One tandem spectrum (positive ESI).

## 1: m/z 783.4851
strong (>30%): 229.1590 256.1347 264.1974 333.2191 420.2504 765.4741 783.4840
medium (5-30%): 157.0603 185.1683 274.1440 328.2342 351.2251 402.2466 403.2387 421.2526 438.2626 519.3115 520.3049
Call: Precursor loses H2O to 765.4741. No confident formula. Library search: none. Observed at 5.1 min.

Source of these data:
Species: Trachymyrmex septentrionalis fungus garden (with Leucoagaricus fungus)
Acquired on: maXis
This injection: health: healthy; extract: dichloromethane-methanol 2:1; method: UPLC C18 reversed phase, maXis Q-TOF, ESI positive; setting: North Carolina (colony collection site); material: fungus garden; latitude and longitude as deposited: 34.58 N, 78.45 W
Dataset: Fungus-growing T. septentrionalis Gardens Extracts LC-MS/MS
